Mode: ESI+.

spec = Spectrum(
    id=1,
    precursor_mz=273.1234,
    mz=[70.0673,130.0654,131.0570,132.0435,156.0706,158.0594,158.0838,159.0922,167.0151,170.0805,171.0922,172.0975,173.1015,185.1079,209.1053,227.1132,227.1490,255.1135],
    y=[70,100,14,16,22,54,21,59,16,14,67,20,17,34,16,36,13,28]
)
Precursor loses H2O to 255.1135. Low-mass fragments fit 130.0654 C9H8N+. Retention time: 10.9 min.

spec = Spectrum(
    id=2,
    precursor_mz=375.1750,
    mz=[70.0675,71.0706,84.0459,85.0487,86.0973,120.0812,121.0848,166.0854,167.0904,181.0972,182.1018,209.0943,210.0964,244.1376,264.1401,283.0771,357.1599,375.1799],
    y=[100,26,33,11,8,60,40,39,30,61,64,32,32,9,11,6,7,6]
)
Low-mass fragments fit 121.0848 C5H13O3+, 120.0812 C8H10N+, 86.0973 C5H12N+. Retention time: 10.9 min.

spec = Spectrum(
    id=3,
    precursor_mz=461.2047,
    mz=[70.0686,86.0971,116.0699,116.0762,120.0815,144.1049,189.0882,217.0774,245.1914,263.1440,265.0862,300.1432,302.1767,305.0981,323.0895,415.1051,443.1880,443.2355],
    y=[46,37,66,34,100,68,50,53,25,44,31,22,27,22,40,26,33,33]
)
Low-mass fragments fit 120.0815 C8H10N+, 116.0699 C5H10NO2+, 86.0971 C5H12N+. Retention time: 11.0 min.

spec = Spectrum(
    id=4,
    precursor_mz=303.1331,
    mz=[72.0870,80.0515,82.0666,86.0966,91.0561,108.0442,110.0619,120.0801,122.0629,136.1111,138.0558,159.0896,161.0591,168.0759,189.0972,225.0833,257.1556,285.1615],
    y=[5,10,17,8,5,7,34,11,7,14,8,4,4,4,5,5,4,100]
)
The ion is C16H19N2O4+. This ion alone may not settle the call. Much of the strong signal is not assigned to this ion. Retention time: 11.0 min.

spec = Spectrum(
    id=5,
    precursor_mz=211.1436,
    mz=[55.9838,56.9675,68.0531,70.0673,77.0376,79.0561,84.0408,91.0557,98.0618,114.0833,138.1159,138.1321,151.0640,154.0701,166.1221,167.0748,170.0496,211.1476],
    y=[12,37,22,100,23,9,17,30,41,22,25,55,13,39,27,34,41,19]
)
Precursor loses CH3NO to 166.1221. Retention time: 11.1 min.

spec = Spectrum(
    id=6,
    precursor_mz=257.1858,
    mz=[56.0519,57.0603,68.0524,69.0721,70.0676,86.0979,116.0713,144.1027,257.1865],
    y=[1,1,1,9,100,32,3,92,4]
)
The ion is C13H25N2O3+. Much of the strong signal is not assigned to this ion. Retention time: 11.0 min.

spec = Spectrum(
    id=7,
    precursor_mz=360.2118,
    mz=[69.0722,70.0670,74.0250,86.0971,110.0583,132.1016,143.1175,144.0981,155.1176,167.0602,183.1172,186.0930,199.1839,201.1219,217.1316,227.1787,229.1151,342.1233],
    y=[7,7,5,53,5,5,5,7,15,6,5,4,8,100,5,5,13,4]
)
The ion is C16H30N3O6+. Retention time: 11.1 min.

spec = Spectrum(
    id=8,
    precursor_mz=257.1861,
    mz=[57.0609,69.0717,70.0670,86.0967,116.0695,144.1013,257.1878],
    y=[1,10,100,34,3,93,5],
    annotation=["","","","C5H12N+ loss of C8H13NO3","","C7H14NO2+ loss of C6H11NO","C13H25N2O3+ precursor"]
)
The ion is C13H25N2O3+. Retention time: 11.0 min.

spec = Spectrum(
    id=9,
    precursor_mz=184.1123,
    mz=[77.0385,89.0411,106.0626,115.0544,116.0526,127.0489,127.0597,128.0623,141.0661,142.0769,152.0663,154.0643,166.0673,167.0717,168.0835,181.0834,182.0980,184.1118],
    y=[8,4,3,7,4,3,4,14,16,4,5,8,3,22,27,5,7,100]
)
Likely formula C13H13N ([M+H]+, ion C13H14N+). Retention time: 11.1 min.

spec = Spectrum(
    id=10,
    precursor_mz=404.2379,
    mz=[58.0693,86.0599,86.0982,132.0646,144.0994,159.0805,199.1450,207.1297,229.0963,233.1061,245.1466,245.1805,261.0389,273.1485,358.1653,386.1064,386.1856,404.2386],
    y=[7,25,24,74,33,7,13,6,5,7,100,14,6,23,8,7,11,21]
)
Low-mass fragments fit 132.0646 C5H10NO3+, 86.0599 C4H8NO+. Retention time: 11.1 min.

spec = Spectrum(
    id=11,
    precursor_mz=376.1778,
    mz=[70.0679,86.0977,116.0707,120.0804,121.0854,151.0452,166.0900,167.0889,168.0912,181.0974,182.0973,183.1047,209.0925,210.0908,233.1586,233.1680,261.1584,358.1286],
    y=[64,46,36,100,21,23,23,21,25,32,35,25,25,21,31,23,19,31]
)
Low-mass fragments fit 116.0707 C5H10NO2+, 86.0977 C5H12N+. Retention time: 11.0 min.

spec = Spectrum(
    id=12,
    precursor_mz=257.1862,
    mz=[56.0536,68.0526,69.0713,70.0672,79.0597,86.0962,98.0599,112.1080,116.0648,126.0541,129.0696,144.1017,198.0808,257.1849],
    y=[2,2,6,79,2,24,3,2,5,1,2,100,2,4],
    annotation=["","","","","","C5H12N+ loss of C8H13NO3","","","","","","C7H14NO2+ loss of C6H11NO","","C13H25N2O3+ precursor"]
)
[M+H]+ of C13H24N2O3; a weak lead is CCOC(=O)C1CCCN1C(=O)C(N)C(C)CC or something close to it. Class: Carboxylic acids and derivatives. Retention time: 11.1 min.
Candidates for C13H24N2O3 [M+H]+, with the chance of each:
CCOC(=O)C1CCCN1C(=O)C(N)C(C)CC (45%)
other (55%)

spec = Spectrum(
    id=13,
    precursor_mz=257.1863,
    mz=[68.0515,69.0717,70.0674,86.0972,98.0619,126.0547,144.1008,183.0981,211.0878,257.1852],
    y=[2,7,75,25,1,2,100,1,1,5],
    annotation=["","","","C5H12N+ loss of C8H13NO3","","","C7H14NO2+ loss of C6H11NO","","","C13H25N2O3+ precursor"]
)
[M+H]+ of C13H24N2O3; a weak lead is CCOC(=O)C1CCCN1C(=O)C(N)C(C)CC or something close to it. Retention time: 11.1 min.
Candidates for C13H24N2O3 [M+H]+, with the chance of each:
CCOC(=O)C1CCCN1C(=O)C(N)C(C)CC (45%)
other (55%)

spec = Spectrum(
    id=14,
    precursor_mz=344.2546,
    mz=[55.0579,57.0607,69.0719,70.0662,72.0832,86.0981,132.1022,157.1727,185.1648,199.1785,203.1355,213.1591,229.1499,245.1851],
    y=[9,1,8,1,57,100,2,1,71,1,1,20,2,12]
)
The ion is C17H34N3O4+. This ion alone may not settle the call. Much of the strong signal is not assigned to this ion. Retention time: 10.9 min.

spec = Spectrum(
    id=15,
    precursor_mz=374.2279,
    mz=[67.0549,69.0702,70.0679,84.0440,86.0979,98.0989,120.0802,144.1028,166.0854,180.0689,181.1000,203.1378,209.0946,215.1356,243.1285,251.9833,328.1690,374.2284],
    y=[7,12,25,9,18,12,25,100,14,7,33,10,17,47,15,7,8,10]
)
Low-mass fragments fit 144.1028 C7H14NO2+, 69.0702 C5H9+, 67.0549 C5H7+. Retention time: 11.1 min.

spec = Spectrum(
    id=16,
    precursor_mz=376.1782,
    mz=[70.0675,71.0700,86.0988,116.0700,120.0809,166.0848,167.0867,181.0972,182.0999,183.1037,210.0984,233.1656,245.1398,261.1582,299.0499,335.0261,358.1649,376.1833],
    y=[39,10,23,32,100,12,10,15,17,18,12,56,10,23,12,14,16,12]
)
Low-mass fragments fit 120.0809 C8H10N+, 116.0700 C5H10NO2+. Retention time: 10.9 min.

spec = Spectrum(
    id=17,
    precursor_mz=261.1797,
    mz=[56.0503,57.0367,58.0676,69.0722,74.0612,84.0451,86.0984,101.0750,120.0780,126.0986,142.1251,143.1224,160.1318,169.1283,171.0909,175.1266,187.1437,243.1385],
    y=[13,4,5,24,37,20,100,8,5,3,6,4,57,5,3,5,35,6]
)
Low-mass fragments fit 84.0451 C4H6NO+, 56.0503 C3H6N+. Retention time: 10.8 min.

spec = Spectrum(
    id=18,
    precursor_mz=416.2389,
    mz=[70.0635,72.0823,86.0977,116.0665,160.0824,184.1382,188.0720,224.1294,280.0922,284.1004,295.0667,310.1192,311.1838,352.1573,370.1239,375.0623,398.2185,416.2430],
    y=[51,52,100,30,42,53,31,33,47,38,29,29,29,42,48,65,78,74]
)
Low-mass fragments fit 86.0977 C5H12N+. Retention time: 11.0 min.

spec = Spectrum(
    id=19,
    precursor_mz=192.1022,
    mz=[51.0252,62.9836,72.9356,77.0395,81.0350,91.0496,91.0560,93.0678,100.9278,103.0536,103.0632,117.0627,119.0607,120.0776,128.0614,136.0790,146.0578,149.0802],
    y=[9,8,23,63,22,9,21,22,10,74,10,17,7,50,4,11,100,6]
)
The ion is C11H14NO2+. Much of the strong signal is not assigned to this ion. Retention time: 11.1 min.

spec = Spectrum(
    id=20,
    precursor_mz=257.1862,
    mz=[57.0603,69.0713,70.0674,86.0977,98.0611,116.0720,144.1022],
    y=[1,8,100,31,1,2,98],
    annotation=["","","","C5H12N+ loss of C8H13NO3","","","C7H14NO2+ loss of C6H11NO"]
)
The ion is C13H25N2O3+. Class: Carboxylic acids and derivatives. Retention time: 11.0 min.

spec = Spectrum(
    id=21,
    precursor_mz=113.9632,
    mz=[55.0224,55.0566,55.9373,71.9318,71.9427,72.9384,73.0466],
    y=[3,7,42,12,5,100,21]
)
Likely inorganic or metal-containing ion. Retention time: 11.0 min.

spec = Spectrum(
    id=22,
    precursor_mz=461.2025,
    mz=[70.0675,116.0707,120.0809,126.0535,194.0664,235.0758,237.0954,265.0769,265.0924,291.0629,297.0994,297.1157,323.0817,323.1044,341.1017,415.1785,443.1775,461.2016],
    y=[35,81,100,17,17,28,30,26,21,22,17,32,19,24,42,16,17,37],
    annotation=["","C5H10NO2+","C8H10N+","","C6H12NO6+","C16H11O2+","","C7H13N4O7+ loss of C15H16","C11H13N4O4+ loss of C11H16O3","C13H11N2O6+ loss of C9H18N2O","","","","","C19H17O6+ loss of C3H12N4O","","","C22H29N4O7+ precursor"]
)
Tentative composition C22H29N4O7+. Retention time: 11.1 min.

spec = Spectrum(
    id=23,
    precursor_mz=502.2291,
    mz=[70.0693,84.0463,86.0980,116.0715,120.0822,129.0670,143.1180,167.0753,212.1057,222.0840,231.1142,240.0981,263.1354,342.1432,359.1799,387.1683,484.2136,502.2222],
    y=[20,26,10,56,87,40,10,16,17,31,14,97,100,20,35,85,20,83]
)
Low-mass fragments fit 116.0715 C5H10NO2+. Retention time: 10.9 min.

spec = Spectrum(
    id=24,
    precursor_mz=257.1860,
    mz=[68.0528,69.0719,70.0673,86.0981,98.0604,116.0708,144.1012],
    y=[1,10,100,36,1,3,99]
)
The ion is C13H25N2O3+. Much of the strong signal is not assigned to this ion. Retention time: 11.0 min.

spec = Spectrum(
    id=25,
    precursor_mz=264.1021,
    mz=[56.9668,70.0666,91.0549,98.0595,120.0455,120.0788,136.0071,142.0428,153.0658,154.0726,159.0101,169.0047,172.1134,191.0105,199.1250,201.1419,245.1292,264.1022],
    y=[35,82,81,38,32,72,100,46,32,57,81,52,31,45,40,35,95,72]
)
Low-mass fragments fit 172.1134 C12H14N+, 91.0549 C7H7+. Retention time: 10.9 min.

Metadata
Source given for the study: vinegar
Acquired on: Agilent 5977B,  TripleTOF5600
Material: commercial vinegar
Study: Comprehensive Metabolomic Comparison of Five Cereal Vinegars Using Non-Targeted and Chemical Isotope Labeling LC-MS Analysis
